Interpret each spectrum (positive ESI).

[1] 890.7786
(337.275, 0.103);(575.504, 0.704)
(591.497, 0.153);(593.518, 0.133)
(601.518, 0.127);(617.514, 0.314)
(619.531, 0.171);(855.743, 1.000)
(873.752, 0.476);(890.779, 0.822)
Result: Tentative composition C55H104NO7+. tR 541 s.
Fragment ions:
337.275: C21H37O3+
575.504: C37H67O4+
591.497: C37H67O5+
593.518: C37H69O5+
601.518: C39H69O4+
617.514: C39H69O5+
619.531: C39H71O5+
855.743: C55H99O6+ loss of H2O + NH3
873.752: C55H101O7+ loss of NH3
890.779: C55H104NO7+ (precursor)

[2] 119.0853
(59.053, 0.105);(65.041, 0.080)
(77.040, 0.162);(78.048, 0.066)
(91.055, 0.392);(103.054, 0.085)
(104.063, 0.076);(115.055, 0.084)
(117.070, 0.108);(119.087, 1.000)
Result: The ion is C9H11+. tR 541 s.

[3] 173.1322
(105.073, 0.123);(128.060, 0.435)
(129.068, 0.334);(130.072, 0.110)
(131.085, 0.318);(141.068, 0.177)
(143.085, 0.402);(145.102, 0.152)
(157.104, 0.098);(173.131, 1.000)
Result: Precursor loses C2H4 to 145.102, C3H6 to 131.085. Fragments with one fitting formula: 145.102 C11H13+, 143.085 C11H11+, 131.085 C10H11+. No formula scored well. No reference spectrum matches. tR 542 s.

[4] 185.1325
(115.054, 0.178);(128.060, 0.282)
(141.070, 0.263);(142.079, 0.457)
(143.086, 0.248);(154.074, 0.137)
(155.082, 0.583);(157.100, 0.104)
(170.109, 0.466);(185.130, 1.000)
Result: Precursor loses C3H6 to 143.086. Fragments with one fitting formula: 143.086 C11H11+, 141.070 C11H9+, 115.054 C9H7+. No formula scored well. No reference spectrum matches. tR 542 s.

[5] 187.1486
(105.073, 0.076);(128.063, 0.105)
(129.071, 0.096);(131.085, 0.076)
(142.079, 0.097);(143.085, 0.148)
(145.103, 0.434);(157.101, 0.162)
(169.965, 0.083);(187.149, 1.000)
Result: Tentative composition C14H19+. This spectrum alone may not be enough to confirm it. tR 542 s.

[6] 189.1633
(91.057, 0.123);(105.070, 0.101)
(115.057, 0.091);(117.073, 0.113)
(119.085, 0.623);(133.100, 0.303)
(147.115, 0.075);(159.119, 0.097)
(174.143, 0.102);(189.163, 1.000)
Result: Tentative composition C14H21+. This spectrum alone may not be enough to confirm it. tR 542 s.

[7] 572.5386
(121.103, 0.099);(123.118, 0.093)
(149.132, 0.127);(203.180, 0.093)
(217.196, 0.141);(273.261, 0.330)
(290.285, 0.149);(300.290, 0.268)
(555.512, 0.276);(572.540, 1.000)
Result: The ion is C38H70NO2+. tR 549 s.
Fragment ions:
123.118: C9H15+
149.132: C11H17+
203.180: C15H23+
217.196: C16H25+
290.285: C20H36N+
300.290: C18H38NO2+
555.512: C38H67O2+ loss of NH3
572.540: C38H70NO2+ (precursor)

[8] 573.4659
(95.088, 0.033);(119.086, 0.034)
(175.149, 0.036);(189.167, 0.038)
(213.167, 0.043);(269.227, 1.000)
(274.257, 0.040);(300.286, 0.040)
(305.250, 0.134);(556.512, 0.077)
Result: [M+Na]+ of C38H62O2; a weak lead is VAE 18:1, CCCCCCCCC=CCCCCCCCC(=O)OCC=C(C)C=CC=C(C)C=CC1=C(C)CCCC1(C)C or something close to it. tR 549 s.
Fragment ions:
269.227: C20H29+
Possible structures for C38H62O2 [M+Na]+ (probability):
VAE 18:1, CCCCCCCCC=CCCCCCCCC(=O)OCC=C(C)C=CC=C(C)C=CC1=C(C)CCCC1(C)C: 0.52
other: 0.48

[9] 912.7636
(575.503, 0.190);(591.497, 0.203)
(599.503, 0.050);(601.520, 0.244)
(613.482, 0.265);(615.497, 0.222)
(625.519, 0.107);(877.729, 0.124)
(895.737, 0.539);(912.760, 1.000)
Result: Tentative composition C57H102NO7+. tR 551 s.
Fragment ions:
575.503: C37H67O4+
591.497: C37H67O5+
599.503: C39H67O4+
601.520: C39H69O4+
613.482: C39H65O5+
615.497: C39H67O5+
625.519: C41H69O4+
877.729: C57H97O6+ loss of H2O + NH3
895.737: C57H99O7+ loss of NH3
912.760: C57H102NO7+ (precursor)

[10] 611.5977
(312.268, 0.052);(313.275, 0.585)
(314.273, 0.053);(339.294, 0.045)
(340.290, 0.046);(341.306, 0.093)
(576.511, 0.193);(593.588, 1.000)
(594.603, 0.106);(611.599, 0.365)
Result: Tentative composition C39H79O4+. Likely class: Glycerolipids. tR 554 s.
Fragment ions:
313.275: C19H37O3+
341.306: C21H41O3+
593.588: C39H77O3+ loss of H2O
611.599: C39H79O4+ (precursor)

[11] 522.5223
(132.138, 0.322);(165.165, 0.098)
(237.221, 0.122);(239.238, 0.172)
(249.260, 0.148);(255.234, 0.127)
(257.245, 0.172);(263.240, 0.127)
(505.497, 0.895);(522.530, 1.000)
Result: Precursor loses NH3 to 505.497. Ranked ion formulas (unconfirmed): C34H68NO2+, score 0.82. Assuming C34H68NO2+: main product ions: 505.497 C34H65O2+, 255.234 C16H31O2+, 239.238 C16H31O+, 237.221 C16H29O+, 132.138 C7H18NO+. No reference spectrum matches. tR 557 s.

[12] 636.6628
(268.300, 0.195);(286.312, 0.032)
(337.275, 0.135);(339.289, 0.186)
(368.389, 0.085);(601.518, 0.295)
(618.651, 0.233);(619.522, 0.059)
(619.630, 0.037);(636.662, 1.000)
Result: Tentative composition C42H86NO2+. A better scan would help confirm this. tR 559 s.

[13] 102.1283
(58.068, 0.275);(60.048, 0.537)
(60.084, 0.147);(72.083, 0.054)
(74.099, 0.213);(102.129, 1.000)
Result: Tentative composition C6H16N+. Some main peaks are unassigned, so the spectrum may be mixed. tR 564 s.

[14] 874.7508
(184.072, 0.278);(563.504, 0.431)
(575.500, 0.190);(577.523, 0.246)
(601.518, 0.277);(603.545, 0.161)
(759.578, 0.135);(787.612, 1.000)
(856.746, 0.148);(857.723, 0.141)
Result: Precursor loses NH3 to 857.723, H2O to 856.746. No formula scored well. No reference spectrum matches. tR 566 s.

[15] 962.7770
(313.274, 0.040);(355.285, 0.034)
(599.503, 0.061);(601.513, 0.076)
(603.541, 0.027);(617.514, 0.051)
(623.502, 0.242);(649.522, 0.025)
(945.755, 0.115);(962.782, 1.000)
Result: Tentative composition C59H105NNaO7+. This ion alone may not settle the call. tR 566 s.
Fragment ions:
313.274: C19H37O3+
649.522: C43H69O4+
945.755: C59H102NaO7+ loss of NH3
962.782: C59H105NNaO7+ (precursor)

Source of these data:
Study design: Mice fed a 5% ethanol diet for 10 days were injected with adenovirus expressing shRNA against Bmal1 or a control shRNA (Lacz) to test how Bmal1 knockdown affects liver metabolism. Liver tissue from each group was pooled. Pooled plasma, lipid standards and pooled experiment samples served as QC and standards.
This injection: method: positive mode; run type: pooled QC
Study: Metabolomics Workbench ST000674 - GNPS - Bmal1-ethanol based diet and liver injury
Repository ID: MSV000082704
